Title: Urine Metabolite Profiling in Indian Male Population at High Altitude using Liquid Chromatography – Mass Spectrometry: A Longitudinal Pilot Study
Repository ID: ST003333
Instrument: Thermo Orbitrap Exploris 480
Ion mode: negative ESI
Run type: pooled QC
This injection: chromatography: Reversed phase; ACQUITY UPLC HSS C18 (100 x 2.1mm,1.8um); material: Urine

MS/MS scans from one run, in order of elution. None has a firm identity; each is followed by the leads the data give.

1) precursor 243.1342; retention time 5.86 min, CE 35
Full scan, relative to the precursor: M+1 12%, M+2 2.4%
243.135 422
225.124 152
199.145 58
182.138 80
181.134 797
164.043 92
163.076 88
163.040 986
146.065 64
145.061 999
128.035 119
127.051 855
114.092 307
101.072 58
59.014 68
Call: [M-H]- of C11H20N2O4; a weak lead is isocaproylglutamine, CC(C)CCC(=O)NC(CCC(N)=O)C(=O)O or something close to it.
Assigned peaks: 59.014 = C2H3O2- | 101.072 = C4H9N2O- | 114.092 = C6H12NO- | 127.051 = C5H7N2O2- | 128.035 = C5H6NO3- | 145.061 = C5H9N2O3- | 163.076 = C10H11O2- | 181.134 = C10H17N2O- | 199.145 = C10H19N2O2- | 225.124 = C11H17N2O3- | 243.135 = precursor
Chance of each structure for C11H20N2O4 [M-H]-: hexanoylglutamine, CCCCCC(=O)NC(CCC(N)=O)C(=O)O, p=30% | isocaproylglutamine, CC(C)CCC(=O)NC(CCC(N)=O)C(=O)O, p=27% | other, p=43%

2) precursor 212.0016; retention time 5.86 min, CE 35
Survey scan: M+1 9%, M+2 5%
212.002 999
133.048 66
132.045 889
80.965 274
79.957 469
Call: Tentatively Indoxyl sulfate, O=S(=O)(O)Oc1c[nH]c2ccccc12 (C8H7NO4S, [M-H]-). Class: Organic sulfuric acids and derivatives.
Assigned peaks: 80.965 = HO3S- | 132.045 = C8H6NO- | 212.002 = precursor
Chance of each structure for C8H7NO4S [M-H]-: Indoxyl sulfate, O=S(=O)(O)Oc1c[nH]c2ccccc12, p=65% | O=S(=O)(O)Oc1ccc2[nH]ccc2c1 (in silico), p=3% | other, p=32%

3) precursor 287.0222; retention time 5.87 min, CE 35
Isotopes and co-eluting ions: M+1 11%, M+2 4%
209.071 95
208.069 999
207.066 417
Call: Ion C11H11O7S-, likely [M-H]- of C11H12O7S; structure open. Much of the strong signal is not assigned to this ion.

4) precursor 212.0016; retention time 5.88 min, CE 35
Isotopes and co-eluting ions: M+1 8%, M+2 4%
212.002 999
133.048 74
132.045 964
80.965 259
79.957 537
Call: Tentatively Indoxyl sulfate, O=S(=O)(O)Oc1c[nH]c2ccccc12 (C8H7NO4S, [M-H]-). Class: Organic sulfuric acids and derivatives.
Assigned peaks: 80.965 = HO3S- | 132.045 = C8H6NO- | 212.002 = precursor
Chance of each structure for C8H7NO4S [M-H]-: Indoxyl sulfate, O=S(=O)(O)Oc1c[nH]c2ccccc12, p=65% | O=S(=O)(O)Oc1ccc2[nH]ccc2c1 (in silico), p=3% | other, p=32%

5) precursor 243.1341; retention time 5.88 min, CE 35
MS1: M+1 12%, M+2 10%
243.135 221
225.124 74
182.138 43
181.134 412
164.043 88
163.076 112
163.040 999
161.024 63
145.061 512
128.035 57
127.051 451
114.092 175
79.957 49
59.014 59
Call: The ion is C11H19N2O4-. Class: Carboxylic acids and derivatives.
Assigned peaks: 59.014 = C2H3O2- | 114.092 = C6H12NO- | 127.051 = C5H7N2O2- | 128.035 = C5H6NO3- | 145.061 = C5H9N2O3- | 163.076 = C10H11O2- | 181.134 = C10H17N2O- | 225.124 = C11H17N2O3- | 243.135 = precursor

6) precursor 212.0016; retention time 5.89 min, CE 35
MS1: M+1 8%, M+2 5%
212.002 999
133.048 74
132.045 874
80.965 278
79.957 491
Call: Tentatively Indoxyl sulfate, O=S(=O)(O)Oc1c[nH]c2ccccc12 (C8H7NO4S, [M-H]-). Class: Organic sulfuric acids and derivatives.
Assigned peaks: 80.965 = HO3S- | 132.045 = C8H6NO- | 212.002 = precursor
Chance of each structure for C8H7NO4S [M-H]-: Indoxyl sulfate, O=S(=O)(O)Oc1c[nH]c2ccccc12, p=65% | O=S(=O)(O)Oc1ccc2[nH]ccc2c1 (in silico), p=3% | other, p=32%

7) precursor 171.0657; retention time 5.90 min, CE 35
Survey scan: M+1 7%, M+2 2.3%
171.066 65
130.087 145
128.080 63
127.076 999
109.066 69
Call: Best ion formula, uncertain: C8H11O4-. The call may need more than this one scan.
Assigned peaks: 109.066 = C7H9O- | 127.076 = C7H11O2- | 171.066 = precursor
Chance of each structure for C8H12O4 [M-H]-: 1,2-Cyclohexanedicarboxylic acid, O=C(O)C1CCCCC1C(=O)O, p=7% | other, p=93%

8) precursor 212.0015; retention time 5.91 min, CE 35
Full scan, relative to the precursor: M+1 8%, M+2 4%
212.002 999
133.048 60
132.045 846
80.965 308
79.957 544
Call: Tentatively Indoxyl sulfate, O=S(=O)(O)Oc1c[nH]c2ccccc12 (C8H7NO4S, [M-H]-). Class: Organic sulfuric acids and derivatives.
Assigned peaks: 80.965 = HO3S- | 132.045 = C8H6NO- | 212.002 = precursor
Chance of each structure for C8H7NO4S [M-H]-: Indoxyl sulfate, O=S(=O)(O)Oc1c[nH]c2ccccc12, p=65% | O=S(=O)(O)Oc1ccc2[nH]ccc2c1 (in silico), p=3% | other, p=32%
